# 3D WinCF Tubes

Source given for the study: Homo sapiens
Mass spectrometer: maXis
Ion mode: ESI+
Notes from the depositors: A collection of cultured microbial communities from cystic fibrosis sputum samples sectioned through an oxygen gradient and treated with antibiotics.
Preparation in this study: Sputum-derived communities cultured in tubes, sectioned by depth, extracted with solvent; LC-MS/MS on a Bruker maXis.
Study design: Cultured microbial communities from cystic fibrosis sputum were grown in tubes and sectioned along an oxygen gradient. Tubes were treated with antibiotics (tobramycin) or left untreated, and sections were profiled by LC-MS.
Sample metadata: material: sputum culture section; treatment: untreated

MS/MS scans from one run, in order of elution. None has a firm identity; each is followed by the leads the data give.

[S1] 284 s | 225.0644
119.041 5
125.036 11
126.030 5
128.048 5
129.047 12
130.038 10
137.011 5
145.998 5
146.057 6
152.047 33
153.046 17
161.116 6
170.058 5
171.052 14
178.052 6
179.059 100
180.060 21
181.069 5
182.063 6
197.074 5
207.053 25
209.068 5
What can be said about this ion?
[M+H]+ of C13H8N2O2; a weak lead is phenazine-1-carboxylic acid, O=C(O)c1cccc2nc3ccccc3nc12 or something close to it.
Annotated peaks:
  128.048: C9H6N+
  170.058: C11H8NO+
  179.059: C12H7N2+
  207.053: C13H7N2O+

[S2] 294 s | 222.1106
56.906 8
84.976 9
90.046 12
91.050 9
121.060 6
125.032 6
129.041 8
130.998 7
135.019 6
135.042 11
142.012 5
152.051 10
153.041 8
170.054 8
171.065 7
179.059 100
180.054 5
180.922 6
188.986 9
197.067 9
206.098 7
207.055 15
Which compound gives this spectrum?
Ion formula probably C12H16NO3+. A better scan would help confirm this.

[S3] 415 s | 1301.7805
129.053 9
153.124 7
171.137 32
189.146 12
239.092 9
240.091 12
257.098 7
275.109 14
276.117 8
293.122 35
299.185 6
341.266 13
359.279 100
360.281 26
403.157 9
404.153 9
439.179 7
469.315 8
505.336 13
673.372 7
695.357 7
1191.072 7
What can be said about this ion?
C64H117O26+; most likely C64H116O26 as [M+H]+. No structure assigned.
Annotated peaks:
  129.053: C6H9O3+
  171.137: C10H19O2+
  239.092: C12H15O5+
  293.122: C12H21O8+
  299.185: C16H27O5+
  341.266: C20H37O4+
  359.279: C20H39O5+
  403.157: C18H27O10+
  439.179: C18H31O12+
  469.315: C26H45O7+
  505.336: C26H49O9+

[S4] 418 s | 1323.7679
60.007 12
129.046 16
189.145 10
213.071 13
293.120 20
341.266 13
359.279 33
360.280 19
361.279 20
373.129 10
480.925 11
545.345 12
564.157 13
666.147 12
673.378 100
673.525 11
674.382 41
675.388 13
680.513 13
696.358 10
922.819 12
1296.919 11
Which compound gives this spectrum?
Ion formula probably C64H116NaO26+. This ion alone may not settle the call. Much of the strong signal is not assigned to this ion.

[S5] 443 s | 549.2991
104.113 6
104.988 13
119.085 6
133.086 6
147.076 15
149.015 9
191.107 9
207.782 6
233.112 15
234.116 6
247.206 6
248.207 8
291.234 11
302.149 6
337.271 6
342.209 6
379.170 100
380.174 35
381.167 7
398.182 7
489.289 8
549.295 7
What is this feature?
Ranked ion formulas (unconfirmed): C29H45N2O6S+ (89% of fragment height). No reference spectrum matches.

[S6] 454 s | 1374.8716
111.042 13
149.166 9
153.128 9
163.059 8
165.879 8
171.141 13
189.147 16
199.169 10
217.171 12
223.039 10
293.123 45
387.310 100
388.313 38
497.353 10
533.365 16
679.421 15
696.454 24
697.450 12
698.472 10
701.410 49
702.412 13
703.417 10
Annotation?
[2M+NH4]+ of C34H62O13; a weak lead is CCCCCCCCCC(CC(=O)OC(CCCCCCC)CC(=O)O)OC1OC(C)C(O)C(O)C1OC1OC(C)C(O)C(O)C1O or something close to it. Likely class: Fatty Acyls. This ion alone may not settle the call.
Annotated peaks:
  153.128: C10H17O+
  163.059: C6H11O5+
  189.147: C10H21O3+
  199.169: C12H23O2+
  293.123: C12H21O8+
  387.310: C22H43O5+

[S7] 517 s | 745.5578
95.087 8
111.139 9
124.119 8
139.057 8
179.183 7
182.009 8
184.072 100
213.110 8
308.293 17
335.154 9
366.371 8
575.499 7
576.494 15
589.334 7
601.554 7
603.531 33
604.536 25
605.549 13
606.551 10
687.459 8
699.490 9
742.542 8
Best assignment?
Ion formula probably C41H79NO8P+. The selected precursor is its M+1 isotope peak.

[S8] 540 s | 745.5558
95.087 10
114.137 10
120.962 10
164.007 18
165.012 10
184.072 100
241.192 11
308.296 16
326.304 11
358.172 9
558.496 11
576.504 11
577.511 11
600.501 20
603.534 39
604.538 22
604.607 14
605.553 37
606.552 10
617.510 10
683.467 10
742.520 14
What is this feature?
Losses from the precursor: C2H8NO4P to 604.538. Formula: undetermined. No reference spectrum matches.

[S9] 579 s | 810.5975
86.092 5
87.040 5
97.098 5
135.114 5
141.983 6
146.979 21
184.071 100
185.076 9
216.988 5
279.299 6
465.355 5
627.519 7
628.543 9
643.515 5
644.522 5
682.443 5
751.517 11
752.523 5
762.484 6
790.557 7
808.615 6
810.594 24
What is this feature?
C46H85NO8P+; most likely C46H84NO8P as [M+H]+. No structure assigned. Likely class: Glycerophospholipids.
Annotated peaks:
  216.988: C7H6O6P+
  465.355: C28H49O5+
  644.522: C40H70NO5+
  682.443: C37H65NO8P+
  752.523: C42H75NO8P+
  810.594: C46H85NO8P+ precursor

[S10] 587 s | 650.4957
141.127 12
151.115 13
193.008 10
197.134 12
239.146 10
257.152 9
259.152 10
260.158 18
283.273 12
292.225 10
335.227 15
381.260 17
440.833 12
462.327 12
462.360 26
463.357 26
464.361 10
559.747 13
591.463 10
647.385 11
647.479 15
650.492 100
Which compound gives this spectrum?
Ion formula probably C36H69NNaO7+. This ion alone may not settle the call.

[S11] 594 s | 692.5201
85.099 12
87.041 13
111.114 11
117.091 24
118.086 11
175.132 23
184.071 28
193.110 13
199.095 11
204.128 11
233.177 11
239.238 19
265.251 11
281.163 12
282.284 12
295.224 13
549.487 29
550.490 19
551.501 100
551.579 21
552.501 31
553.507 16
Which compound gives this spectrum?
Ion formula probably C37H75NO8P+. Likely class: Glycerophospholipids.
Annotated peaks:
  117.091: C6H13O2+
  118.086: C5H12NO2+
  175.132: C9H19O3+
  199.095: C10H15O4+
  239.238: C16H31O+
  265.251: C18H33O+
  295.224: C18H31O3+
  549.487: C35H65O4+
  550.490: C31H69NO4P+
  551.501: C35H67O4+

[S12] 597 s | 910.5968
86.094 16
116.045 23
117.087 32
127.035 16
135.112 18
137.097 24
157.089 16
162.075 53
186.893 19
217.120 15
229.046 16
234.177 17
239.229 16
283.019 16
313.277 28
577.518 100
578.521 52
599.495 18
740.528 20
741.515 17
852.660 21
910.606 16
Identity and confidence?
Low-mass fragments fit 137.097 C9H13O+, 135.112 C5H15N2O2+. Formula: undetermined. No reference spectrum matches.

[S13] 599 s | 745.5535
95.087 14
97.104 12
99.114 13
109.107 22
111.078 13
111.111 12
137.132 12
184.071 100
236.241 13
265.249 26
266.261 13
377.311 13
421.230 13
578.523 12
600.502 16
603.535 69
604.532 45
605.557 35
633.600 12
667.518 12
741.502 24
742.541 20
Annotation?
Losses from the precursor: C2H8NO4P to 604.532. Low-mass fragments fit 95.087 C7H11+. Formula: undetermined. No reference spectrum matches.

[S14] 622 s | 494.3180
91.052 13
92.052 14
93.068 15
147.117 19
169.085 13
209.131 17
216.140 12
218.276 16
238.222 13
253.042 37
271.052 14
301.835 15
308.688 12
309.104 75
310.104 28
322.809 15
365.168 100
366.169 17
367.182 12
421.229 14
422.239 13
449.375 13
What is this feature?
Low-mass fragments fit 147.117 C11H15+. Formula: undetermined. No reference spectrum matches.

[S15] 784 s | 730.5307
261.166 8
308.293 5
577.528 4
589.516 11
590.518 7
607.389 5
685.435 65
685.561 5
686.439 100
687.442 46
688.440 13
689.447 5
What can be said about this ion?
Ion formula probably C40H77NO8P+. A better scan would help confirm this. Much of the strong signal is not assigned to this ion.

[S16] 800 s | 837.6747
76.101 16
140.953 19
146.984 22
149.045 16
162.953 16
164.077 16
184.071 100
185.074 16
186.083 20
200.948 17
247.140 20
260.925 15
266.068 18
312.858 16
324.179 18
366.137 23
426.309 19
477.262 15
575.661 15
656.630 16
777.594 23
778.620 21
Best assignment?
Ion formula probably C47H95N2NaO6P+. This ion alone may not settle the call.
